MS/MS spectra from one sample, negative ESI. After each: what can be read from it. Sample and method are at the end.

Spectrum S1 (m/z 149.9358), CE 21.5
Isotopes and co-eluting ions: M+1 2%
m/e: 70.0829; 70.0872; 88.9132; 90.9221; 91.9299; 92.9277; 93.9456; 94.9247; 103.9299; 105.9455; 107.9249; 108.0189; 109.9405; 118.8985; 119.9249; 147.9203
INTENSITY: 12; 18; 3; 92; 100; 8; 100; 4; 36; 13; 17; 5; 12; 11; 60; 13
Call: Reads as inorganic or metal-containing ion. RT = 26.4 min

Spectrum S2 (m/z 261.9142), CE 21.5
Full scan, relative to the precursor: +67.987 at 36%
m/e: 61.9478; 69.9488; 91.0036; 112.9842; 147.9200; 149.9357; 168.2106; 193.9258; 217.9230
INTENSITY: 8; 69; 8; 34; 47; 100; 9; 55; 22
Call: Reads as inorganic or metal-containing ion. RT = 26.4 min

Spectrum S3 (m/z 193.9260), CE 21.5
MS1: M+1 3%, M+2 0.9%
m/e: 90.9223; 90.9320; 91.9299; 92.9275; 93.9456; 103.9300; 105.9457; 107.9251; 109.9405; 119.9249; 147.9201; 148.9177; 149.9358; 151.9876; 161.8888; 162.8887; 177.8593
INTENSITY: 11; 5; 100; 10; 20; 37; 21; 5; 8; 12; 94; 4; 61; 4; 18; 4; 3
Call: Reads as inorganic or metal-containing ion. RT = 26.4 min

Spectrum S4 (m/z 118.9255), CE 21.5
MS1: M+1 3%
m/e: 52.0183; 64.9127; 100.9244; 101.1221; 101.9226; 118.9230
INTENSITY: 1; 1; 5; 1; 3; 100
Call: Reads as inorganic or metal-containing ion. RT = 26.4 min

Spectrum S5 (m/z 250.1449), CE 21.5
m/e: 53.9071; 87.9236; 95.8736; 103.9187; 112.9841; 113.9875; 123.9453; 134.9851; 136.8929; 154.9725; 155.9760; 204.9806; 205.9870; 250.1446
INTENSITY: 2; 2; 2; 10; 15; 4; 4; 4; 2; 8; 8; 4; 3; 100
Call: Reads as inorganic or metal-containing ion. This scan alone may not settle the call. The spectrum may be mixed. RT = 26.4 min

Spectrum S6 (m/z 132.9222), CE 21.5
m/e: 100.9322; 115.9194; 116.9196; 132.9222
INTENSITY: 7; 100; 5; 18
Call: Reads as inorganic or metal-containing ion. This scan alone may not settle the call. RT = 26.4 min

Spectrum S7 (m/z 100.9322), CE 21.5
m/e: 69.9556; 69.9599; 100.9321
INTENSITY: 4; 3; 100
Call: Reads as inorganic or metal-containing ion. This scan alone may not settle the call. RT = 26.4 min

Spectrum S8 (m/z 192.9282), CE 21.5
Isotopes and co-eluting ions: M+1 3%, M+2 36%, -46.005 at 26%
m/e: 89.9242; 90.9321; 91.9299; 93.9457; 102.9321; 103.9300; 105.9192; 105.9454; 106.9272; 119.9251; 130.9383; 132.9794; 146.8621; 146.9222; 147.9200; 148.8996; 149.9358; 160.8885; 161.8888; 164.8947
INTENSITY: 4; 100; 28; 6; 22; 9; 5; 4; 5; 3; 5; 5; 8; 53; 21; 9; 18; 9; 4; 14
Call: Reads as inorganic or metal-containing ion. RT = 26.4 min

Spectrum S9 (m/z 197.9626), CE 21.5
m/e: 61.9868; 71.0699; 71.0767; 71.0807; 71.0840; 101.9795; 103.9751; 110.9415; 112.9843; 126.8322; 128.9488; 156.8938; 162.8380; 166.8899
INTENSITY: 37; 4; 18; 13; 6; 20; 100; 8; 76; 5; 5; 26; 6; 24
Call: Reads as inorganic or metal-containing ion. RT = 26.4 min

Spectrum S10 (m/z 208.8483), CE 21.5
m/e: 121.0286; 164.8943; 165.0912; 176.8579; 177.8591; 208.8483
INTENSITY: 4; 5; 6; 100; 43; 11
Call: Reads as inorganic or metal-containing ion. RT = 26.4 min

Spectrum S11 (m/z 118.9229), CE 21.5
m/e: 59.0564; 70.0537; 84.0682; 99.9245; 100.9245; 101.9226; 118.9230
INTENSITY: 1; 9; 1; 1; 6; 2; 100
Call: Reads as inorganic or metal-containing ion. RT = 26.4 min

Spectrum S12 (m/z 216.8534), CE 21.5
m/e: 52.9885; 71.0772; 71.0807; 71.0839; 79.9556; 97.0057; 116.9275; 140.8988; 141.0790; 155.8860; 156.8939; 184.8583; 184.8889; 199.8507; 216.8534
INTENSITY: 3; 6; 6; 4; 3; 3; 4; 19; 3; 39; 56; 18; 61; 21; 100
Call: Reads as inorganic or metal-containing ion. The spectrum may be mixed. RT = 26.4 min

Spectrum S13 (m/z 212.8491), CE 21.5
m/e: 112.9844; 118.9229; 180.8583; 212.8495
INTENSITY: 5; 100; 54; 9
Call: Reads as inorganic or metal-containing ion. The spectrum may be mixed. RT = 26.4 min

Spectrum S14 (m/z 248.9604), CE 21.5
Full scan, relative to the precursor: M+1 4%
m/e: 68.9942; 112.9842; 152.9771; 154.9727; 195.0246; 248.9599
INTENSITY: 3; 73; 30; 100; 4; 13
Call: Reads as inorganic or metal-containing ion. RT = 26.4 min

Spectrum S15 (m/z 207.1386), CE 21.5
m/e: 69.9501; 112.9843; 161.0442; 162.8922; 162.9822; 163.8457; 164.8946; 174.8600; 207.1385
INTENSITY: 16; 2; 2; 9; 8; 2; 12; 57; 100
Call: Reads as inorganic or metal-containing ion. The spectrum may be mixed. RT = 26.4 min

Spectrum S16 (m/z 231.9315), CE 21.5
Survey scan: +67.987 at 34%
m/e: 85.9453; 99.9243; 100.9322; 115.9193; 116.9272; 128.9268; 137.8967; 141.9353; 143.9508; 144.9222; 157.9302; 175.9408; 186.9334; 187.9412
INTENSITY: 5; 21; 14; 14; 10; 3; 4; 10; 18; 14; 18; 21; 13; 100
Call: Reads as inorganic or metal-containing ion. RT = 26.4 min

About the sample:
Species: Solanum lycopersicum
MS platform: Thermo Q Exactive Plus Orbitrap
Run details: strain: Moneymaker; extract: isopropanol/chloroform/methanol lipid extraction; material: roots; method: C30 reversed phase, negative mode; treatment: hypoxia (48 h waterlogging); chromatography: Reversed phase; Thermo Accucore C30 (150 x 2.1mm,2.6um)
Dataset: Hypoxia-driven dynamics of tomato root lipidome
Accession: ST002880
